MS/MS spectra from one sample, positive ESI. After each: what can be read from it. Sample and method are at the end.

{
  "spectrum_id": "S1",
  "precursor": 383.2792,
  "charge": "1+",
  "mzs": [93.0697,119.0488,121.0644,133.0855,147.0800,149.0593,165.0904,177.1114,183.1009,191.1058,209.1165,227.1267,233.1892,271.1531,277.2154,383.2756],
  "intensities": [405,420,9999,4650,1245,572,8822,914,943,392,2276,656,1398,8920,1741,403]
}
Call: Tentatively Triton X-45(n=4), CC(C)(C)CC(C)(C)c1ccc(OCCOCCOCCOCCO)cc1 or a related isomer (C22H38O5, [M+H]+). Class: Benzene and substituted derivatives. Confidence 0.53. Observed at 16.0 min.
Chance of each structure for C22H38O5 [M+H]+: Triton X-45(n=4), CC(C)(C)CC(C)(C)c1ccc(OCCOCCOCCOCCO)cc1 44%; not listed 56%
Peak assignments: 93.0697 = C7H9+; 119.0488 = C8H7O+; 121.0644 = C8H9O+; 147.0800 = C10H11O+; 149.0593 = C9H9O2+; 165.0904 = C10H13O2+; 183.1009 = C10H15O3+; 209.1165 = C12H17O3+; 227.1267 = C12H19O4+; 233.1892 = C16H25O+; 271.1531 = C14H23O5+; 277.2154 = C18H29O2+; 383.2756 = C22H39O5+ precursor

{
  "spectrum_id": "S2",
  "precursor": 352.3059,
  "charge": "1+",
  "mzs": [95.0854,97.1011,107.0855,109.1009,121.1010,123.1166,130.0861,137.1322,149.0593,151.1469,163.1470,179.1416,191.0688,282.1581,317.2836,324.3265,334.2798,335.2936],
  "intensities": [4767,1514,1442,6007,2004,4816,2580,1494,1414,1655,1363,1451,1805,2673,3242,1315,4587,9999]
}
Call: By mass alone: 137.1322 C10H17+, 123.1166 C9H15+, 121.1010 C9H13+, 109.1009 C8H13+, 107.0855 C8H11+, 97.1011 C7H13+, 95.0854 C7H11+. No formula scored well. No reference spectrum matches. Observed at 16.1 min.

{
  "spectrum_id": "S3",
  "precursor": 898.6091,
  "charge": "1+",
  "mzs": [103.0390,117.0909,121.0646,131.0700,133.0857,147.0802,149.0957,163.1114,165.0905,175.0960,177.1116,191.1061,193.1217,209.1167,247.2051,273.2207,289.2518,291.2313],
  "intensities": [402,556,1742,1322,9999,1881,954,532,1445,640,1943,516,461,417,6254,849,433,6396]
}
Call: Tentatively CCCCCCCCCc1ccc(OCCOCCOCCOCCOCCOCCOCCOCCOCCOCCOCCOCCOCCOCCOCCO)cc1 or a related isomer (C45H84O16, [M+NH4]+). Confidence 0.52. Observed at 16.1 min.
Chance of each structure for C45H84O16 [M+NH4]+: CCCCCCCCCc1ccc(OCCOCCOCCOCCOCCOCCOCCOCCOCCOCCOCCOCCOCCOCCOCCO)cc1 13%; CCCCCC(C)(CC)c1ccc(OCCOCCOCCOCCOCCOCCOCCOCCOCCOCCOCCOCCOCCOCCOCCO)cc1 4%; not listed 83%
Peak assignments: 103.0390 = C4H7O3+; 117.0909 = C6H13O2+; 121.0646 = C8H9O+; 131.0700 = C6H11O3+; 133.0857 = C6H13O3+; 147.0802 = C10H11O+; 149.0957 = C10H13O+; 163.1114 = C11H15O+; 165.0905 = C10H13O2+; 175.0960 = C8H15O4+; 177.1116 = C8H17O4+; 191.1061 = C12H15O2+; 193.1217 = C12H17O2+; 209.1167 = C12H17O3+; 247.2051 = C17H27O+; 273.2207 = C19H29O+; 289.2518 = C20H33O+; 291.2313 = C19H31O2+

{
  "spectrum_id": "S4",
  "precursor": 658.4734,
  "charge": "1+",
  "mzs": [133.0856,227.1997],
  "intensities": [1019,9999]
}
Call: C32H68NO12+; most likely C32H64O12 as [M+NH4]+. No structure assigned. Confidence 0.84. Observed at 16.2 min.
Chance of each structure for C32H64O12 [M+NH4]+: CCCCCCCCCCCC(=O)OCCOCCOCCOCCOCCOCCOCCOCCOCCOCCO 53%; not listed 47%
Peak assignments: 133.0856 = C6H13O3+; 227.1997 = C14H27O2+

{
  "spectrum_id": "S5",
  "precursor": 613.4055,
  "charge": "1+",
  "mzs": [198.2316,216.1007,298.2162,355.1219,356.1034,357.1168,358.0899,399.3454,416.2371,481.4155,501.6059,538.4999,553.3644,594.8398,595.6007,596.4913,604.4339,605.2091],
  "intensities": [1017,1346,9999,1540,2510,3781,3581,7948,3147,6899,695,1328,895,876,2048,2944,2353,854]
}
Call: C32H57N2O9+; most likely C32H56N2O9 as [M+H]+. No structure assigned. This scan alone may not settle the call. Confidence 0.72. Observed at 16.2 min.
Peak assignments: 216.1007 = C13H14NO2+; 298.2162 = C20H28NO+; 357.1168 = C16H21O9+; 399.3454 = C24H47O4+

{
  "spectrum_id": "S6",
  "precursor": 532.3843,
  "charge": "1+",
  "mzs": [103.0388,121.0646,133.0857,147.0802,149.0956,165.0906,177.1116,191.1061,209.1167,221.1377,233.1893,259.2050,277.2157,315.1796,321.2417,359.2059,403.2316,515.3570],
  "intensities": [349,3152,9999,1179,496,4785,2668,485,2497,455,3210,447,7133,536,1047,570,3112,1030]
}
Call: Tentatively CC(C)(C)CC(C)(C)c1ccc(OCCOCCOCCOCCOCCOCCOCCO)cc1 or a related isomer (C28H50O8, [M+NH4]+). Class: Benzene and substituted derivatives. Confidence 0.52. Observed at 16.3 min.
Chance of each structure for C28H50O8 [M+NH4]+: CC(C)(C)CC(C)(C)c1ccc(OCCOCCOCCOCCOCCOCCOCCO)cc1 43%; not listed 57%
Peak assignments: 121.0646 = C8H9O+; 147.0802 = C10H11O+; 149.0956 = C10H13O+; 165.0906 = C10H13O2+; 191.1061 = C12H15O2+; 209.1167 = C12H17O3+; 233.1893 = C16H25O+; 259.2050 = C18H27O+; 277.2157 = C18H29O2+; 315.1796 = C16H27O6+; 359.2059 = C18H31O7+; 403.2316 = C20H35O8+; 515.3570 = C28H51O8+ (NH3 lost)

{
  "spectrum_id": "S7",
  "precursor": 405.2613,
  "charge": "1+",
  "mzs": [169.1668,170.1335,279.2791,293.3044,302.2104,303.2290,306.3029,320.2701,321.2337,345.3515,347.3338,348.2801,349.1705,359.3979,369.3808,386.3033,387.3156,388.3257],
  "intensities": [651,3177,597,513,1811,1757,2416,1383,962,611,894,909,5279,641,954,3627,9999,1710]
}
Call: Tentative composition C22H38NaO5+. Another ion of the same compound would help confirm this. Observed at 16.3 min.

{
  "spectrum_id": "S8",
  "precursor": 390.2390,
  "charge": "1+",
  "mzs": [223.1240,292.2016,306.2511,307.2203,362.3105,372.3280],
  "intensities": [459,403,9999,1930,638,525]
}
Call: Tentative composition C21H32N3O4+. This scan alone may not settle the call. Confidence 0.79. Observed at 16.3 min.
Peak assignments: 292.2016 = C16H26N3O2+ (C5H6O2 lost); 306.2511 = C18H32N3O+ (C3O3 lost)

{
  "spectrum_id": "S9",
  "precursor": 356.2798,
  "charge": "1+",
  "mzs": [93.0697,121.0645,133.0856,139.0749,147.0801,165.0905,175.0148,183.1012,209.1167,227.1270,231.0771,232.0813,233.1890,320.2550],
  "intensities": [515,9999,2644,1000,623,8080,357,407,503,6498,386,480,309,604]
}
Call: Tentatively CC(C)(C)CC(C)(C)c1ccc(OCCOCCOCCO)cc1 or a related isomer (C20H34O4, [M+NH4]+). Class: Benzene and substituted derivatives. Confidence 0.52. Observed at 16.3 min.
Chance of each structure for C20H34O4 [M+NH4]+: CC(C)(C)CC(C)(C)c1ccc(OCCOCCOCCO)cc1 37%; CCCCCC(C)(C)c1ccc(OCCOCCOCCO)cc1 6%; not listed 57%
Peak assignments: 93.0697 = C7H9+; 121.0645 = C8H9O+; 139.0749 = C8H11O2+; 147.0801 = C10H11O+; 165.0905 = C10H13O2+; 183.1012 = C10H15O3+; 227.1270 = C12H19O4+; 320.2550 = C20H34NO2+ (2 H2O lost)

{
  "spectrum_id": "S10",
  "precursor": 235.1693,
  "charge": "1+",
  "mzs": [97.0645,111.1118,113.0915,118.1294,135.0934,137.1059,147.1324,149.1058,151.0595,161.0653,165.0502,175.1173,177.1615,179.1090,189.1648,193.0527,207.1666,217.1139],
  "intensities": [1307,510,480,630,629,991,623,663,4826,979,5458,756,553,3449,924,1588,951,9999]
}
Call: Ion formula C15H23O2+; adduct and structure open. This scan alone may not settle the call. Much of the strong signal is not assigned to this ion. Observed at 16.4 min.

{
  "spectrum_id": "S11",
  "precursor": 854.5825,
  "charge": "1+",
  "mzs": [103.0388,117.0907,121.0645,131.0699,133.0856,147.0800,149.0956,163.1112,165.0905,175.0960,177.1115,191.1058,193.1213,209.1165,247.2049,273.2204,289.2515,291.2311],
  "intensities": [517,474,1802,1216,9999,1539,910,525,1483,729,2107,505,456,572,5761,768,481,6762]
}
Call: Tentatively CCCCCCCCCc1ccc(OCCOCCOCCOCCOCCOCCOCCOCCOCCOCCOCCOCCOCCOCCO)cc1 or a related isomer (C43H80O15, [M+NH4]+). Class: Phenol ethers. Confidence 0.52. Observed at 16.4 min.
Chance of each structure for C43H80O15 [M+NH4]+: CCCCCCCCCc1ccc(OCCOCCOCCOCCOCCOCCOCCOCCOCCOCCOCCOCCOCCOCCO)cc1 12%; CCC(C)CCC(CC)c1ccc(OCCOCCOCCOCCOCCOCCOCCOCCOCCOCCOCCOCCOCCOCCO)cc1 4%; CCCCCCC(C)(C)c1ccc(OCCOCCOCCOCCOCCOCCOCCOCCOCCOCCOCCOCCOCCOCCO)cc1 3%; not listed 81%
Peak assignments: 103.0388 = C4H7O3+; 117.0907 = C6H13O2+; 121.0645 = C8H9O+; 131.0699 = C6H11O3+; 133.0856 = C6H13O3+; 147.0800 = C10H11O+; 149.0956 = C10H13O+; 163.1112 = C11H15O+; 165.0905 = C10H13O2+; 175.0960 = C8H15O4+; 177.1115 = C8H17O4+; 191.1058 = C12H15O2+; 193.1213 = C12H17O2+; 209.1165 = C12H17O3+; 247.2049 = C17H27O+; 273.2204 = C19H29O+; 289.2515 = C20H33O+; 291.2311 = C19H31O2+

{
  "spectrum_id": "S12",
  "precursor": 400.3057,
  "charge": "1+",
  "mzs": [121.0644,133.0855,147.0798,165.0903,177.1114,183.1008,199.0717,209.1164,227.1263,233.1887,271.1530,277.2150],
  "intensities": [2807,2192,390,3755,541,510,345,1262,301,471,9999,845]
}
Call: Tentatively Triton X-45(n=4), CC(C)(C)CC(C)(C)c1ccc(OCCOCCOCCOCCO)cc1 or a related isomer (C22H38O5, [M+NH4]+). Confidence 0.52. Observed at 16.5 min.
Chance of each structure for C22H38O5 [M+NH4]+: Triton X-45(n=4), CC(C)(C)CC(C)(C)c1ccc(OCCOCCOCCOCCO)cc1 43%; CCCCCC(C)(C)c1ccc(OCCOCCOCCOCCO)cc1 4%; not listed 53%
Peak assignments: 121.0644 = C8H9O+; 165.0903 = C10H13O2+; 183.1008 = C10H15O3+; 209.1164 = C12H17O3+; 271.1530 = C14H23O5+

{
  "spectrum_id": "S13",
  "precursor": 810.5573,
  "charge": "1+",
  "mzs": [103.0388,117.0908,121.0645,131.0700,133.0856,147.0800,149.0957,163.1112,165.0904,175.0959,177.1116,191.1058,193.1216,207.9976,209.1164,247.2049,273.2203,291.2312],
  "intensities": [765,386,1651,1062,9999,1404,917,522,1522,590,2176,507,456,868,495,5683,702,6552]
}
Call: Tentatively CCCCCCCCCc1ccc(OCCOCCOCCOCCOCCOCCOCCOCCOCCOCCOCCOCCOCCO)cc1 or a related isomer (C41H76O14, [M+NH4]+). Class: Phenol ethers. Confidence 0.53. Observed at 16.5 min.
Chance of each structure for C41H76O14 [M+NH4]+: CCCCCCCCCc1ccc(OCCOCCOCCOCCOCCOCCOCCOCCOCCOCCOCCOCCOCCO)cc1 22%; CCC(C)CCC(CC)c1ccc(OCCOCCOCCOCCOCCOCCOCCOCCOCCOCCOCCOCCOCCO)cc1 6%; CCCCCCC(C)(C)c1ccc(OCCOCCOCCOCCOCCOCCOCCOCCOCCOCCOCCOCCOCCO)cc1 5%; CCCCCC(C)(CC)c1ccc(OCCOCCOCCOCCOCCOCCOCCOCCOCCOCCOCCOCCOCCO)cc1 4%; not listed 63%
Peak assignments: 103.0388 = C4H7O3+; 121.0645 = C8H9O+; 131.0700 = C6H11O3+; 133.0856 = C6H13O3+; 147.0800 = C10H11O+; 149.0957 = C10H13O+; 163.1112 = C11H15O+; 165.0904 = C10H13O2+; 175.0959 = C8H15O4+; 177.1116 = C8H17O4+; 191.1058 = C12H15O2+; 193.1216 = C12H17O2+; 209.1164 = C12H17O3+; 247.2049 = C17H27O+; 273.2203 = C19H29O+; 291.2312 = C19H31O2+

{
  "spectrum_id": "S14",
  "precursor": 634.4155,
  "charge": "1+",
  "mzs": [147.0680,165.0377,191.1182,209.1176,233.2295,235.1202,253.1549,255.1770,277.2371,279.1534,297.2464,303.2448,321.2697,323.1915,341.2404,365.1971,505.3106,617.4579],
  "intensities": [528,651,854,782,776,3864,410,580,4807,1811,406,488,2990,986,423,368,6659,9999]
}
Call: Ion formula C32H60NO11+; adduct and structure open. This scan alone may not settle the call. Confidence 0.90. Observed at 16.6 min.
Peak assignments: 165.0377 = C5H9O6+; 209.1176 = C12H17O3+; 277.2371 = C15H33O4+; 505.3106 = C29H45O7+

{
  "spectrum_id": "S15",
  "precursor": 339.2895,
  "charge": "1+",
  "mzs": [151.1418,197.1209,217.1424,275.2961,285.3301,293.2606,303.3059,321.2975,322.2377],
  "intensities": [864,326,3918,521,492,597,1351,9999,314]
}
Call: Ion formula C21H39O3+; adduct and structure open. This scan alone may not settle the call. Much of the strong signal is not assigned to this ion. Observed at 16.6 min.

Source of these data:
Source: Homo sapiens
MS platform: LTQ Orbitrap Velos
Preparation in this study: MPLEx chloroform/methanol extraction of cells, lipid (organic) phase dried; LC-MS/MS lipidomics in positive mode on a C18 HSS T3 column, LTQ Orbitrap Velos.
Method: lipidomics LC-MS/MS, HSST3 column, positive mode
Treatment: mock infection (control)
Material: primary lung fibroblasts
Time: 48 h
Study: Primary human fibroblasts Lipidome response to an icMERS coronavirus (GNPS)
